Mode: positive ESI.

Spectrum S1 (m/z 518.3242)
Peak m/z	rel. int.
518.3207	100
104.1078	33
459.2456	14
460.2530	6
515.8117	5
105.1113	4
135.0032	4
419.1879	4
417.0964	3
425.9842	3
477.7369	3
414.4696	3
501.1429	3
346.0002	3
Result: Probably LPC 16:0, C24H50NO7P, as [M+Na]+. RT 507 s.

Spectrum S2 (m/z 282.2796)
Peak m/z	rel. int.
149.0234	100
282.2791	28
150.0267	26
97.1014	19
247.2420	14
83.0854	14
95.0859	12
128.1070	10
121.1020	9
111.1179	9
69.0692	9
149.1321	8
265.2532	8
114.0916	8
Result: Best ion formula, uncertain: C18H36NO+. Some main peaks are unassigned, so the spectrum may be mixed. RT 551 s.

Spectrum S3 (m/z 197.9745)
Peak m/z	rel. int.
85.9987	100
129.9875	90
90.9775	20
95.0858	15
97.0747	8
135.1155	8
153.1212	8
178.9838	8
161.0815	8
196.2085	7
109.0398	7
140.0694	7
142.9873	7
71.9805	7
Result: Unknown. RT 669 s.

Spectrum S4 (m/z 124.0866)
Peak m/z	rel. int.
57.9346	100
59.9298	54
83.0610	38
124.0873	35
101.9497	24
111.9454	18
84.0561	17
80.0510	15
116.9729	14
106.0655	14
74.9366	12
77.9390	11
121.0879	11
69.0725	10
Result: Ion formula C6H10N3+; adduct and structure open. A better scan would help confirm this. Some main peaks are unassigned, so the spectrum may be mixed. RT 606 s.

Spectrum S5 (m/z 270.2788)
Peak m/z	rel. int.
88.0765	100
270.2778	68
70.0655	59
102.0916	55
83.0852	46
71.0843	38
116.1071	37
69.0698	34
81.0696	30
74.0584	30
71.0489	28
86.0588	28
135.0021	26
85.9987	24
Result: Ion formula C17H36NO+; adduct and structure open. RT 619 s.

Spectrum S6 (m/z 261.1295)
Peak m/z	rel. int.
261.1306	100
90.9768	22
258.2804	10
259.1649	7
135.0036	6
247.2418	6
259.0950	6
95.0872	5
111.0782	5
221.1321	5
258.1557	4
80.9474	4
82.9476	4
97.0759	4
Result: No annotation. RT 649 s.

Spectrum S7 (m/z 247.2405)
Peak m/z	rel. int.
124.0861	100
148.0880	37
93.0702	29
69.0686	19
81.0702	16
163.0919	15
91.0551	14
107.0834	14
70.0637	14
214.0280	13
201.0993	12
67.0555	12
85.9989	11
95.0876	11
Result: Small ions: 93.0702 C7H9+, 81.0702 C6H9+. RT 627 s.

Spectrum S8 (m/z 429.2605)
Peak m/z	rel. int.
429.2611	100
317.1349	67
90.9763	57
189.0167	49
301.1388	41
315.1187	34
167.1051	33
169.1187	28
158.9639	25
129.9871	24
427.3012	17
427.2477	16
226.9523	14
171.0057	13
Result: Best ion formula, uncertain: C24H38NaO5+. RT 631 s.

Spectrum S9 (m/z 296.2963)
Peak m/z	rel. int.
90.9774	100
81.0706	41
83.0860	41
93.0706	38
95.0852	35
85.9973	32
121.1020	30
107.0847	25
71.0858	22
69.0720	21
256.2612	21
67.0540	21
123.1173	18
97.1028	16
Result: Best ion formula, uncertain: C19H38NO+. The call may need more than this one scan. RT 648 s.
Peaks:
- 67.0540 C5H7+
- 71.0858 C5H11+
- 81.0706 C6H9+
- 83.0860 C6H11+
- 93.0706 C7H9+
- 95.0852 C7H11+
- 97.1028 C7H13+
- 107.0847 C8H11+
- 121.1020 C9H13+
- 123.1173 C9H15+

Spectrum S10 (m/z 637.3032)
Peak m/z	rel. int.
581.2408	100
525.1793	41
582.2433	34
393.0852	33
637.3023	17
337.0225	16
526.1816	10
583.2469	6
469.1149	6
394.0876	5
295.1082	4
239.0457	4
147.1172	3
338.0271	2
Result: Best ion formula, uncertain: C33H51O8P2+. RT 617 s.
Peaks:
- 393.0852 C15H23O8P2+
- 525.1793 C25H35O8P2+
- 581.2408 C29H43O8P2+ (loss of C4H8)
- 637.3023 C33H51O8P2+ (precursor)
Ranked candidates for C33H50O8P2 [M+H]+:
- CC(C)(C)c1ccc(OP2(=O)OCC3(CO2)COP(=O)(Oc2ccc(C(C)(C)C)cc2C(C)(C)C)OC3)c(C(C)(C)C)c1 (47%)
- other (53%)

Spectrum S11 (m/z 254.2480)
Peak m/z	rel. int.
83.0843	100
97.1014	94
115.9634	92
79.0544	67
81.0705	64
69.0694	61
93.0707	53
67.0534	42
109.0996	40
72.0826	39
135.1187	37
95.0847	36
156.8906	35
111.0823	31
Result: Best ion formula, uncertain: C16H32NO+. Some main peaks are unassigned, so the spectrum may be mixed. RT 545 s.

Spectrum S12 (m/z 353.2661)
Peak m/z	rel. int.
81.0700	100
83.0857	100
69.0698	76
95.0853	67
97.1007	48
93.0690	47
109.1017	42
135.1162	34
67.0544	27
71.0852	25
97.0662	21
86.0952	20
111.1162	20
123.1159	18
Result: Small ions: 111.1162 C8H15+, 109.1017 C8H13+, 97.1007 C7H13+, 97.0662 C6H9O+, 83.0857 C6H11+, 81.0700 C6H9+, 71.0852 C5H11+, 69.0698 C5H9+, 67.0544 C5H7+. RT 629 s.

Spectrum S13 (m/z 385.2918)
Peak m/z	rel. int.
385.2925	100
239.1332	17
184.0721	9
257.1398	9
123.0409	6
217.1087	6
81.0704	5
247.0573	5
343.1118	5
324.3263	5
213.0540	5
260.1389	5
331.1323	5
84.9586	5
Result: Small ions: 81.0704 C6H9+. RT 553 s.

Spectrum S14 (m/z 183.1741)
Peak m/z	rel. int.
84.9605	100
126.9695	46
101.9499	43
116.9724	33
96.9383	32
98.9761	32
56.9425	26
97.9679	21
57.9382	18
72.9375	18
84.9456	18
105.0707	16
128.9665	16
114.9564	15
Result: Best ion formula, uncertain: C12H23O+. Some main peaks are unassigned, so the spectrum may be mixed. RT 517 s.

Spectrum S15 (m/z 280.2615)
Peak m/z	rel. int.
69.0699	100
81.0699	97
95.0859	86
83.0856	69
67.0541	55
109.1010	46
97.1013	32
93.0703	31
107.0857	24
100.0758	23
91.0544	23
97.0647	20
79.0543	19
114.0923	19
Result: Tentatively the lipid FA 18:2 amide (C18H33NO, [M+H]+). RT 593 s.
Peaks:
- 67.0541 C5H7+
- 69.0699 C5H9+
- 79.0543 C6H7+
- 81.0699 C6H9+
- 83.0856 C6H11+
- 91.0544 C7H7+
- 93.0703 C7H9+
- 95.0859 C7H11+
- 97.0647 C6H9O+
- 97.1013 C7H13+
- 100.0758 C5H10NO+
- 107.0857 C8H11+
- 109.1010 C8H13+
- 114.0923 C6H12NO+

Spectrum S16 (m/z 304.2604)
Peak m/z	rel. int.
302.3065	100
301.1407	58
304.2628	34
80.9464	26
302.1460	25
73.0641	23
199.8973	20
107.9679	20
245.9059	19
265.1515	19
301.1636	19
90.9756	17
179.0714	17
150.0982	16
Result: Ion formula C18H35NNaO+; adduct and structure open. Another ion of the same compound would help confirm this. Some main peaks are unassigned, so the spectrum may be mixed. RT 570 s.

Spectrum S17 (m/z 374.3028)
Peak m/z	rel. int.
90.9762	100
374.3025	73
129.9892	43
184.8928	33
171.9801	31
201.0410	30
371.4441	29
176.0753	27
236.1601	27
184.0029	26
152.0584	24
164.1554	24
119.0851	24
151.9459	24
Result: Unknown. RT 596 s.

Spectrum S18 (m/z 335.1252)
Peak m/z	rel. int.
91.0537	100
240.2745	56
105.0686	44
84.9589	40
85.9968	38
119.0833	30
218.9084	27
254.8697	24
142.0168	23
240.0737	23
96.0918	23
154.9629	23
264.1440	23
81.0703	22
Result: Ion C19H20NaO4+, likely [M+Na]+ of C19H20O4; structure open. Some main peaks are unassigned, so the spectrum may be mixed. RT 542 s.

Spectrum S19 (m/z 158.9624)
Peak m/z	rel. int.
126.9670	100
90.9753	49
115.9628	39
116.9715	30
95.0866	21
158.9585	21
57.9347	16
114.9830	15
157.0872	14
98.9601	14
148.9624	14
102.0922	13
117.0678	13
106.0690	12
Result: No confident match or formula. RT 632 s.

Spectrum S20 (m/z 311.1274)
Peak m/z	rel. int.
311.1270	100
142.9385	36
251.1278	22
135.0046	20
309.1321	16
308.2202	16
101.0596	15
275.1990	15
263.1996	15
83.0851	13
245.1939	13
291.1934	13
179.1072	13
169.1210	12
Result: Small ions: 83.0851 C6H11+. RT 505 s.

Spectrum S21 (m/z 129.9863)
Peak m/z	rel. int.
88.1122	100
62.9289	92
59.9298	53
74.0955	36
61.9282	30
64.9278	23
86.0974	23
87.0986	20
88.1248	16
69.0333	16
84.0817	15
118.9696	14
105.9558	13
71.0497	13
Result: Unknown. RT 632 s.

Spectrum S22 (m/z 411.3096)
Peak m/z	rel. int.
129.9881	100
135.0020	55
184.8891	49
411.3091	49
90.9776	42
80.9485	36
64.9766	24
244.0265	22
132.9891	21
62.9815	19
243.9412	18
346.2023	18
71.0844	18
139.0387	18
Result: Not annotated. RT 661 s.

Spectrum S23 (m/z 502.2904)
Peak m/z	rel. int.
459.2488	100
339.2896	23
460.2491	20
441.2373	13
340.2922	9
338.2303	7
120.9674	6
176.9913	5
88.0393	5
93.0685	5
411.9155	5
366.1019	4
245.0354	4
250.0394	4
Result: Ion C23H46NNaO7P+, likely [M+Na]+ of C23H46NO7P; structure open. Likely class: Glycerophospholipids. RT 518 s.
Peaks:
- 88.0393 C3H6NO2+
- 338.2303 C17H33NNaO4+
- 441.2373 C21H39NaO6P+ (loss of C2H7NO)
- 459.2488 C21H41NaO7P+ (loss of C2H5N)

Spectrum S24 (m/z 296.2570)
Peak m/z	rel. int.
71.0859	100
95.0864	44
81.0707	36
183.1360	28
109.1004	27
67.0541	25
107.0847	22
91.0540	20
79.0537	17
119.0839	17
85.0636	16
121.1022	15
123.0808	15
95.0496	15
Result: Best ion formula, uncertain: C18H34NO2+. RT 512 s.
Peaks:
- 67.0541 C5H7+
- 71.0859 C5H11+
- 79.0537 C6H7+
- 81.0707 C6H9+
- 91.0540 C7H7+
- 95.0496 C6H7O+
- 95.0864 C7H11+
- 107.0847 C8H11+
- 109.1004 C8H13+
- 121.1022 C9H13+
- 123.0808 C8H11O+

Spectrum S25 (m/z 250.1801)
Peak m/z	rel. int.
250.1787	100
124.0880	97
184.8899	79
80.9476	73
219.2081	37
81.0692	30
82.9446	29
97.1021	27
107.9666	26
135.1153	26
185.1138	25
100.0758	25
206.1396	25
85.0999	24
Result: Small ions: 97.1021 C7H13+. RT 644 s.

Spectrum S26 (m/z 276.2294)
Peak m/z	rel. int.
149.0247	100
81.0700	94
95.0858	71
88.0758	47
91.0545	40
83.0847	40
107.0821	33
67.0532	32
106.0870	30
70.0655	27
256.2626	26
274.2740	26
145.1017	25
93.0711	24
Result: Ion formula C16H31NNaO+; adduct and structure open. Another ion of the same compound would help confirm this. RT 574 s.

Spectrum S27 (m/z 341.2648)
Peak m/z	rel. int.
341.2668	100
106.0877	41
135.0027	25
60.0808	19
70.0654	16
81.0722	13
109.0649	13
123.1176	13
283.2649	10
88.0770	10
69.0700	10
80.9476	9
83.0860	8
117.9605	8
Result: Small ions: 123.1176 C9H15+, 106.0877 C4H12NO2+, 88.0770 C4H10NO+, 83.0860 C6H11+, 70.0654 C4H8N+, 69.0700 C5H9+, 60.0808 C3H10N+. Often a marker: 70.0654 (proline immonium); isomers are possible. RT 584 s.

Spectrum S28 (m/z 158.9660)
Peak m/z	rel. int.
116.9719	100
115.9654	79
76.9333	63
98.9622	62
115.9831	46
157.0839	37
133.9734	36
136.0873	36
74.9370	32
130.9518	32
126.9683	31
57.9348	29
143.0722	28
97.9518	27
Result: Unassigned. RT 642 s.

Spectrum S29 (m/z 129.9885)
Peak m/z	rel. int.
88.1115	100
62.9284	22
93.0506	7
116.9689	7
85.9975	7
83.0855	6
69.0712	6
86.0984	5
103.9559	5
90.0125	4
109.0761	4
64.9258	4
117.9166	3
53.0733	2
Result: Unknown. RT 675 s.

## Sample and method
Organism or sample type: Penicillium atramentosum
MS platform: impact
Preparation in this study: Fungi grown alone on cheese curd agar; UPLC C18 gradient 10-100% acetonitrile over 12 min, held at 100% for 2 min; MS2 on qTOF (Bruker impact).
Sample metadata: strain: RS17; treatment: monoculture (no partner); medium: cheese curd agar
Title: Fungi IKproject pooledbiologicalreplicates MS2
